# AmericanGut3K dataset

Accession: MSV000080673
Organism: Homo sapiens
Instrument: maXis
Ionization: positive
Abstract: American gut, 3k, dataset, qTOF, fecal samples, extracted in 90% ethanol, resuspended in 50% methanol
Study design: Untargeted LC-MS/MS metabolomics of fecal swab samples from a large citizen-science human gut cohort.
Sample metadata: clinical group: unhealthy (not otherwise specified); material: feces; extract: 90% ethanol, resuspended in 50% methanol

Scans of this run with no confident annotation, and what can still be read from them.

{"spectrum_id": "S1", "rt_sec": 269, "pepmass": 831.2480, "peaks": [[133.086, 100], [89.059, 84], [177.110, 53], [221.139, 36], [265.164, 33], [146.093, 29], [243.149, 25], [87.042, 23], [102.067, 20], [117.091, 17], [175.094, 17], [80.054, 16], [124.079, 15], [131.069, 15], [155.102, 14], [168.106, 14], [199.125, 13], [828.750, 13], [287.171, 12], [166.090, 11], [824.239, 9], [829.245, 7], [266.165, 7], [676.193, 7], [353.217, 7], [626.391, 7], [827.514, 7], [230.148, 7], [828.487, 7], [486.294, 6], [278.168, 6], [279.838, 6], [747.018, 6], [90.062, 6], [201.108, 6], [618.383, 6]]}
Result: By mass alone: 117.091 C6H13O2+, 89.059 C4H9O2+. Commonly read as 89.059 (polyethylene glycol unit), though other structures fit. No formula scored well. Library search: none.

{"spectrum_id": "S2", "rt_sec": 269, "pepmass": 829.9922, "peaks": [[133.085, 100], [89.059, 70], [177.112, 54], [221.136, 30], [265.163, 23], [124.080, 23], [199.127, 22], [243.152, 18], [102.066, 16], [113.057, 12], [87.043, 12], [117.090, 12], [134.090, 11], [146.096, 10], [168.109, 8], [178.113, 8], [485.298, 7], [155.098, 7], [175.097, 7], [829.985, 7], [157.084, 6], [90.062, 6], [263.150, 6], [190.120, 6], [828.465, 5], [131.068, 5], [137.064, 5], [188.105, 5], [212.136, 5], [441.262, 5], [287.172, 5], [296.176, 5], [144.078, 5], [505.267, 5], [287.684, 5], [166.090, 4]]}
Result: By mass alone: 146.096 C10H12N+, 89.059 C4H9O2+. Commonly read as 89.059 (polyethylene glycol unit), though other structures fit. No formula scored well. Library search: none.

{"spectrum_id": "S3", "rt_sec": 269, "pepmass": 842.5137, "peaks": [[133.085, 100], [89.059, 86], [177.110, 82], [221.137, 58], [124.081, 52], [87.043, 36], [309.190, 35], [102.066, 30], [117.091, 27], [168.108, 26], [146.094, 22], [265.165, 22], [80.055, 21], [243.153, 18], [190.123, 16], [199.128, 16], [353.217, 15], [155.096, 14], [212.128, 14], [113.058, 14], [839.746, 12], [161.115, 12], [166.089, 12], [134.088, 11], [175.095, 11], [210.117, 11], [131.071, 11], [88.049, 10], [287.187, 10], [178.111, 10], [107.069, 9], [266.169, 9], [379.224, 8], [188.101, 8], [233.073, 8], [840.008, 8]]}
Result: By mass alone: 107.069 C4H11O3+, 89.059 C4H9O2+, 87.043 C4H7O2+. Commonly read as 89.059 (polyethylene glycol unit), though other structures fit. No formula scored well. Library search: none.

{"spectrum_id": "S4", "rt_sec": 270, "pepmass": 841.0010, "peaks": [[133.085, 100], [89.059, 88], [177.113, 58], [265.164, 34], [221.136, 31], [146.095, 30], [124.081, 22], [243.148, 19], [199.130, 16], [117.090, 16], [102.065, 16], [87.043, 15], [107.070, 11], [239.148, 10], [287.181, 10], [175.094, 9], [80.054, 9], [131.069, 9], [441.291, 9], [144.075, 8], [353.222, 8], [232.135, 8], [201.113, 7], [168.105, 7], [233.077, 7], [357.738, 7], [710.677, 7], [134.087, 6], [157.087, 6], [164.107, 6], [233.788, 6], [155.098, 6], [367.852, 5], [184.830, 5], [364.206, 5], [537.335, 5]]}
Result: By mass alone: 164.107 C10H14NO+, 107.070 C4H11O3+, 102.065 C3H8N3O+, 89.059 C4H9O2+. Commonly read as 89.059 (polyethylene glycol unit), though other structures fit. No formula scored well. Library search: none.

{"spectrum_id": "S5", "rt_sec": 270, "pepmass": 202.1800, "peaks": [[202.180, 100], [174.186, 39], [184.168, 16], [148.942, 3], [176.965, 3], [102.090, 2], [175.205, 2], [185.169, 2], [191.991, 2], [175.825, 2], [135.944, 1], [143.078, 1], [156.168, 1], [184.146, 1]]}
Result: Ion formula C11H24NO2+; adduct and structure open. A better scan would help confirm this.

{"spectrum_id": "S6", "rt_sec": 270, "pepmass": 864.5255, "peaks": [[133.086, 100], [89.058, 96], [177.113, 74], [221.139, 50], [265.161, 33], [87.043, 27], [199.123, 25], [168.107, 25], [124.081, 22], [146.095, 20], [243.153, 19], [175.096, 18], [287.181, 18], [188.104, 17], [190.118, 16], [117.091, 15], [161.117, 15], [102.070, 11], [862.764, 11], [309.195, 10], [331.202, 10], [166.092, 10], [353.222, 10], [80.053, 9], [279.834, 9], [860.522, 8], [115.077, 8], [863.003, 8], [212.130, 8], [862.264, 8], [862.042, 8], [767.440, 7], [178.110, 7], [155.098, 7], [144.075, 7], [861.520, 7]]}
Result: By mass alone: 117.091 C6H13O2+. No formula scored well. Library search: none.

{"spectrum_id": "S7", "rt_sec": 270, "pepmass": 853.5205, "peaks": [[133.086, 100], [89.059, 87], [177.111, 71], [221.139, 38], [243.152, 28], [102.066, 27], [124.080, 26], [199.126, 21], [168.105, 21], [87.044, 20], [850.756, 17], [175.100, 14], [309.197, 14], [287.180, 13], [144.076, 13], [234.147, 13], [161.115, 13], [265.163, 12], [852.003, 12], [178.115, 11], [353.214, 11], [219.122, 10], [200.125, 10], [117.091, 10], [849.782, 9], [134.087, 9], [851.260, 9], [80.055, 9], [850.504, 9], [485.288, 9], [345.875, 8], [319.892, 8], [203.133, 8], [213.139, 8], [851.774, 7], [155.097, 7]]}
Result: By mass alone: 144.076 C5H10N3O2+, 89.059 C4H9O2+, 87.044 C4H7O2+. Commonly read as 89.059 (polyethylene glycol unit), though other structures fit. No formula scored well. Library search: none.

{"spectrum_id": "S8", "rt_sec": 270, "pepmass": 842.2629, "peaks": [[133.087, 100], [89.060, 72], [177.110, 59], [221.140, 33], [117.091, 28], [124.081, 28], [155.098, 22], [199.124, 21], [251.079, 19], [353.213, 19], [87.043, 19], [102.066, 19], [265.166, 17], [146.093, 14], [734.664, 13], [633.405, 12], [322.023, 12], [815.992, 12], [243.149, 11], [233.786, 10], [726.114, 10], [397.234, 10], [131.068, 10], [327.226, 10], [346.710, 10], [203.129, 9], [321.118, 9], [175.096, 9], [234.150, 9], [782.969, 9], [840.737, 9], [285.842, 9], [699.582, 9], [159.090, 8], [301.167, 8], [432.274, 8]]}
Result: By mass alone: 117.091 C6H13O2+, 89.060 C4H9O2+. Commonly read as 89.060 (polyethylene glycol unit), though other structures fit. No formula scored well. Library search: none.

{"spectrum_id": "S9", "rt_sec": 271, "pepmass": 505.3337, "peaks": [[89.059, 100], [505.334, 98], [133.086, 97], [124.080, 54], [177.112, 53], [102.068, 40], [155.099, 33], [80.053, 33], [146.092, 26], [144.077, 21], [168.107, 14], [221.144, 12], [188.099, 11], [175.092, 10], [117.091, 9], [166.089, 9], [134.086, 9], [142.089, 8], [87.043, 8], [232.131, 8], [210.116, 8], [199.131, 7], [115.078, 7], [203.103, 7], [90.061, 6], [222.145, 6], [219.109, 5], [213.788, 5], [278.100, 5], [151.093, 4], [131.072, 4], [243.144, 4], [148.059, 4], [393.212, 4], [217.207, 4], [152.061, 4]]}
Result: Best ion formula, uncertain: C29H46NO6+. What was isolated is the M+1 isotope of that ion.

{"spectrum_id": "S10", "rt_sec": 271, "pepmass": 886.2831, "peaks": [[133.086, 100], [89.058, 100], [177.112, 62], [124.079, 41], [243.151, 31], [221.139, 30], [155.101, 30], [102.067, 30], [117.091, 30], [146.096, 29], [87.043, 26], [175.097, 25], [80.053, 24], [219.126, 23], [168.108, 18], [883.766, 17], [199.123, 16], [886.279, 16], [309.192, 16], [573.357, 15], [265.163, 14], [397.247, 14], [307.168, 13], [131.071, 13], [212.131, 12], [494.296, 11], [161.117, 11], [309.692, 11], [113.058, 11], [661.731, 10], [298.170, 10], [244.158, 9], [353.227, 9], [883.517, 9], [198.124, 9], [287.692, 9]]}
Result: By mass alone: 161.117 C8H17O3+, 146.096 C10H12N+, 131.071 C6H11O3+. No formula scored well. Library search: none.

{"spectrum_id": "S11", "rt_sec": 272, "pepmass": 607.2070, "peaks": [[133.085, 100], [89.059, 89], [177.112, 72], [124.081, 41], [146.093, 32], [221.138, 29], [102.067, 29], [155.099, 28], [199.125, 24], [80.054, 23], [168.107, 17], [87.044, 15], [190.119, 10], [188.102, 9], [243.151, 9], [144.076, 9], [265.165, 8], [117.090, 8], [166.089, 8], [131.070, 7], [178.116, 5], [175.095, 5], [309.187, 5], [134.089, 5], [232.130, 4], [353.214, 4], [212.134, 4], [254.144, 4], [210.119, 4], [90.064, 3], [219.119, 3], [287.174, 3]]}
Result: By mass alone: 144.076 C5H10N3O2+, 89.059 C4H9O2+, 87.044 C4H7O2+. Commonly read as 89.059 (polyethylene glycol unit), though other structures fit. No formula scored well. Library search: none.

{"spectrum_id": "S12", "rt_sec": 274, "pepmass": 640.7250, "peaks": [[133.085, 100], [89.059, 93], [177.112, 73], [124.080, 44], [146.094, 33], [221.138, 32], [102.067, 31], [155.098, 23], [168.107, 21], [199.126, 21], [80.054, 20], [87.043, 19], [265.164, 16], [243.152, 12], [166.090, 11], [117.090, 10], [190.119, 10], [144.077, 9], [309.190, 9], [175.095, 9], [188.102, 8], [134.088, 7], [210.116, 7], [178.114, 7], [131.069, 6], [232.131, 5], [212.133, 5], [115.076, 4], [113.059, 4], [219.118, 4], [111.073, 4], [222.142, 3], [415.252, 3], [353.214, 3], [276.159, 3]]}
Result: By mass alone: 89.059 C4H9O2+, 87.043 C4H7O2+. Commonly read as 89.059 (polyethylene glycol unit), though other structures fit. No formula scored well. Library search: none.

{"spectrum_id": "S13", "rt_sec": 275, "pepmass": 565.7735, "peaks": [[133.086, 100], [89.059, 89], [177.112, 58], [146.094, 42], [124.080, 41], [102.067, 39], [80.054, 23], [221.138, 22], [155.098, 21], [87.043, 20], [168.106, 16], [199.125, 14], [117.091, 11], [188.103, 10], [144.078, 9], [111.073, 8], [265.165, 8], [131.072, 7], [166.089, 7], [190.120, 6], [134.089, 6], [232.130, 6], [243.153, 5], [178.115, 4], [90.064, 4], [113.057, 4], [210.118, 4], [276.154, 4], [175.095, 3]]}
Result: By mass alone: 89.059 C4H9O2+, 87.043 C4H7O2+. Commonly read as 89.059 (polyethylene glycol unit), though other structures fit. No formula scored well. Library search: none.

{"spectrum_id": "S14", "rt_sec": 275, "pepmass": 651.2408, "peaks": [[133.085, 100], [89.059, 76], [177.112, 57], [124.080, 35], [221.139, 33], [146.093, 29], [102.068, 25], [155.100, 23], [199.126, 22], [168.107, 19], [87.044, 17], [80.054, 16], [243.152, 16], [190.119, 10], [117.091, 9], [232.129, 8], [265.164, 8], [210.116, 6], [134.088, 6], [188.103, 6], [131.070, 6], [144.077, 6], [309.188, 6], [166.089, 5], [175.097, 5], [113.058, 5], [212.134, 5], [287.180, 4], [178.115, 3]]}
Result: By mass alone: 131.070 C6H11O3+, 89.059 C4H9O2+, 87.044 C4H7O2+. Commonly read as 89.059 (polyethylene glycol unit), though other structures fit. No formula scored well. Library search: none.

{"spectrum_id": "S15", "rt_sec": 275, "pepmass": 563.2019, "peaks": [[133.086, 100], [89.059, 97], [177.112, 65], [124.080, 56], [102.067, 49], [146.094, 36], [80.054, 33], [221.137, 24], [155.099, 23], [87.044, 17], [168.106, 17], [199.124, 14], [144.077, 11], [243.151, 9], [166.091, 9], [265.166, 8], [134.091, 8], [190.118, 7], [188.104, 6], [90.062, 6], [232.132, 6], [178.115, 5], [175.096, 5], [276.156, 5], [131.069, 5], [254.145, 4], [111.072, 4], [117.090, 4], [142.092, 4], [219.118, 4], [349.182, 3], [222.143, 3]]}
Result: By mass alone: 89.059 C4H9O2+, 87.044 C4H7O2+. Commonly read as 89.059 (polyethylene glycol unit), though other structures fit. No formula scored well. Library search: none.
